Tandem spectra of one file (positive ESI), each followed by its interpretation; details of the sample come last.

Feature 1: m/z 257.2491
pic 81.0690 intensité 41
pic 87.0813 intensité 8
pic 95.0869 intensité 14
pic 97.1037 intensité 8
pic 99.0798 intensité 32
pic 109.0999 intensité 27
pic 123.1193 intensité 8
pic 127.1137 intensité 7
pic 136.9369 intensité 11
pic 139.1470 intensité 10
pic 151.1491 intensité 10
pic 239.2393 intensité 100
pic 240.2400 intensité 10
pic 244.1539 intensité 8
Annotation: Ion C16H33O2+, likely [M+H]+ of C16H32O2; structure open. Retention time: 358 s.

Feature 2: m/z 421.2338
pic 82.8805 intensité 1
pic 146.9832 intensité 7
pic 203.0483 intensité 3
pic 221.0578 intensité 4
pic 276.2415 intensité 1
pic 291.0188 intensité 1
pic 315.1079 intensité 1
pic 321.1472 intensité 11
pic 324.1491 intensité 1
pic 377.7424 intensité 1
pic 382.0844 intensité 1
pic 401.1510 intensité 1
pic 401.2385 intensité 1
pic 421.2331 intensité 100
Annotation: The ion is C18H39NaO7P+. Retention time: 357 s.

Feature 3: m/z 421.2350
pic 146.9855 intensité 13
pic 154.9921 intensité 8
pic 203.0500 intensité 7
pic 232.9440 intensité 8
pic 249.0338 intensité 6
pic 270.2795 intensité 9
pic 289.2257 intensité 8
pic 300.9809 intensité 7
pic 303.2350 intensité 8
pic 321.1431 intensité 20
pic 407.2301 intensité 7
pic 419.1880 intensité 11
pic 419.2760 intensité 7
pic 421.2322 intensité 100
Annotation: The ion is C18H39NaO7P+. A better scan would help confirm this. Retention time: 359 s.

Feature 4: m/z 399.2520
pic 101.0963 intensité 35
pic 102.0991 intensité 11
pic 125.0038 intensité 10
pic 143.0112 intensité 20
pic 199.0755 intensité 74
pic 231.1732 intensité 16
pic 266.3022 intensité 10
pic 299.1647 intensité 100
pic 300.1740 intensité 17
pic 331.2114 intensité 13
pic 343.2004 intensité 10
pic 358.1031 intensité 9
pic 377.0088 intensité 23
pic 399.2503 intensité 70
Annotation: Best ion formula, uncertain: C18H40O7P+. Retention time: 358 s.

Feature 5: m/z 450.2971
pic 81.0707 intensité 5 <C6H9+>
pic 123.1207 intensité 4
pic 228.9753 intensité 5
pic 280.2652 intensité 4 <C18H34NO+ (loss of C4H11O5P)>
pic 282.2820 intensité 29
pic 296.2905 intensité 7
pic 311.2579 intensité 4 <C19H35O3+ (loss of C3H10NO3P)>
pic 313.2754 intensité 100 <C19H37O3+ (loss of C3H8NO3P)>
pic 313.7198 intensité 5
pic 392.3130 intensité 4
pic 408.0113 intensité 5
pic 416.0371 intensité 4
pic 436.2827 intensité 28 <C21H43NO6P+ (loss of CH2)>
pic 450.3031 intensité 18 <C22H45NO6P+ precursor>
Annotation: Tentatively the lipid LPE O-17:2 (C22H44NO6P, [M+H]+). A better scan would help confirm this. (p = 0.69). Retention time: 360 s.

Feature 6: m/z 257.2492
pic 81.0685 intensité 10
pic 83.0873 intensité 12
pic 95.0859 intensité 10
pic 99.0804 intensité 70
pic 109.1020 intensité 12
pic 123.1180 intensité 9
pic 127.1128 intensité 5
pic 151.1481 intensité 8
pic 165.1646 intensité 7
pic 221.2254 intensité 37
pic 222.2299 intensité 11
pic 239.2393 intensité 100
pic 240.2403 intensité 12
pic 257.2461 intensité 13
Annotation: Best ion formula, uncertain: C16H33O2+. This ion alone may not settle the call. Retention time: 361 s.

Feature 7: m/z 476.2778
pic 81.0685 intensité 9
pic 113.0811 intensité 9
pic 120.9685 intensité 12 <C2H2O4P+>
pic 137.1371 intensité 7
pic 165.0877 intensité 8 <C8H14NaO2+>
pic 173.0197 intensité 8
pic 195.0042 intensité 15
pic 313.2744 intensité 29 <C19H37O3+ (loss of C2H7NNaO4P)>
pic 339.2933 intensité 70
pic 353.2788 intensité 9 <C18H42O4P+ (loss of C3H2NNaO3)>
pic 433.2343 intensité 59 <C19H39NaO7P+ (loss of C2H5N)>
pic 434.2378 intensité 32
pic 443.3538 intensité 8
pic 476.2776 intensité 100 <C21H44NNaO7P+ precursor>
Annotation: Best ion formula, uncertain: C21H44NNaO7P+. Likely class: Glycerophospholipids. (p = 0.81). Retention time: 355 s.

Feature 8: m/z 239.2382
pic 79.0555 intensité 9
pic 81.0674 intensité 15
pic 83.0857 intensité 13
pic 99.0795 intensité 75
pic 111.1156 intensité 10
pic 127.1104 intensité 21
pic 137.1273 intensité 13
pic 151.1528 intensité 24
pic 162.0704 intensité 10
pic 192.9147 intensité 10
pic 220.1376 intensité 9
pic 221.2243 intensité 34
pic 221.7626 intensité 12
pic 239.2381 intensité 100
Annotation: Ion C16H31O+, likely [M+H]+ of C16H30O; structure open. Retention time: 361 s.

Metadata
Sample origin: Homo sapiens
Mass spectrometer: impact
Preparation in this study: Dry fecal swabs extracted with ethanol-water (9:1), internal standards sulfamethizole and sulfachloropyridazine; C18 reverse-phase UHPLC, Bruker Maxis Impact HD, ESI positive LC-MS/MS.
Extract: ethanol-water (9:1)
Clinical group: healthy
Time: day 18
Method: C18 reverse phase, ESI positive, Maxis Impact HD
Material: feces
Study: Malawi Legume Study
MassIVE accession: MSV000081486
